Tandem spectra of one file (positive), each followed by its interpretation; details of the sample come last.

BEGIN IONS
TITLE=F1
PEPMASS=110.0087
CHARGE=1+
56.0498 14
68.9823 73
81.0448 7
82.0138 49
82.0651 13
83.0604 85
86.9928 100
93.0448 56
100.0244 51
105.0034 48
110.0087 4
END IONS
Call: Probably not a sample metabolite as such: magnesium adduct ion, MgC3H4NO2+. RT 0.5 min.

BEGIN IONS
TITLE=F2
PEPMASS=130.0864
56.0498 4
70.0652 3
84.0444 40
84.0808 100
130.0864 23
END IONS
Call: Tentatively Pipecolic acid, O=C(O)C1CCCCN1 (C6H11NO2, [M+H]+). Likely class: Carboxylic acids and derivatives. RT 0.5 min.
Possible structures for C6H11NO2 [M+H]+ (probability): 70% Pipecolic acid, O=C(O)C1CCCCN1 | 30% something else
Peak formulas, by exact mass: m/z 84.0444 C4H6NO+ (loss of C2H6O) | m/z 84.0808 C5H10N+ (loss of CH2O2) | m/z 130.0864 C6H12NO2+ (precursor)

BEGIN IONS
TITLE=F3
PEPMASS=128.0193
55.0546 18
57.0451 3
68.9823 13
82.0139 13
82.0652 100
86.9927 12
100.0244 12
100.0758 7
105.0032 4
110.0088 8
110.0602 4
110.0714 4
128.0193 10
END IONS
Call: Losses from the precursor: CO to 100.0244, CH2O2 to 82.0139. No confident formula. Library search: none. RT 0.5 min.

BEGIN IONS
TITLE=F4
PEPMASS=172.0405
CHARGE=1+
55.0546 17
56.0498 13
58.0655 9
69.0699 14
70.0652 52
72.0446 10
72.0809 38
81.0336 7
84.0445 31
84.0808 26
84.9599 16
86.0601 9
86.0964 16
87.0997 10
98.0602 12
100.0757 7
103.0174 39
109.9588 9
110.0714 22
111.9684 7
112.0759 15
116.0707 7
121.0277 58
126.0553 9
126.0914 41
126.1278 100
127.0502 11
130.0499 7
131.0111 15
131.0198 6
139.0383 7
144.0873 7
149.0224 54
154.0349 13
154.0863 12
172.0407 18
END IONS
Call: Ion formula probably C5H11NNaO2S+. RT 0.5 min.

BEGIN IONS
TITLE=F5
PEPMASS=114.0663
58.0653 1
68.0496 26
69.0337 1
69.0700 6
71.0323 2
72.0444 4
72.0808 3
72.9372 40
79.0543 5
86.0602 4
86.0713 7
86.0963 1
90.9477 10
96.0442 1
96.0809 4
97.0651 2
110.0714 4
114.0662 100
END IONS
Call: Composition C4H8N3O+; not identified further. A better scan would help confirm this. RT 0.5 min.

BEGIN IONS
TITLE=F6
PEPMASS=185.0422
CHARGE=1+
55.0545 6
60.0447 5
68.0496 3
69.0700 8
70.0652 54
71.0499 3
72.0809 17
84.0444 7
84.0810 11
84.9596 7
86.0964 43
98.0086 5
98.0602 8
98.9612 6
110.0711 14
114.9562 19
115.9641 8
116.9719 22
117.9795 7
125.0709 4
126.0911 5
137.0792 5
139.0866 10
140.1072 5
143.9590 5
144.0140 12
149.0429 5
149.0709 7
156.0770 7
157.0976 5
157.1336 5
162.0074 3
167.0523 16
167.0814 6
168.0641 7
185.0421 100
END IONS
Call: Small ions: 55.0545 C4H7+. No confident formula. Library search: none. RT 0.5 min.

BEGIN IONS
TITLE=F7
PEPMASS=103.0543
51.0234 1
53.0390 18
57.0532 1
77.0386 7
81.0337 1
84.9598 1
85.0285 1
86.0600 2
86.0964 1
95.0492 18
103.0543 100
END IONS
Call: Composition C8H7+; not identified further. RT 0.5 min.
Peak formulas, by exact mass: m/z 51.0234 C4H3+ (loss of C4H4) | m/z 53.0390 C4H5+ (loss of C4H2) | m/z 77.0386 C6H5+ (loss of C2H2) | m/z 103.0543 C8H7+ (precursor)

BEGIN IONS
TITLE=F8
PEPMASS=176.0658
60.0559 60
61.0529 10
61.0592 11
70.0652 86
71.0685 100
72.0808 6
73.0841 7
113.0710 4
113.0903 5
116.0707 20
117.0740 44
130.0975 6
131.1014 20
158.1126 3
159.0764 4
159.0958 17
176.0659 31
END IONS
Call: No confident formula. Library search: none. RT 0.5 min.

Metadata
Source: Mus musculus
Instrument: Q Exactive
Material: small intestine contents
Method: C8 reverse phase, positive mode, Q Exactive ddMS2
Treatment: uninfected control
Time: 12 days post infection
Project: Mice GIMap Small-Intestine Positive
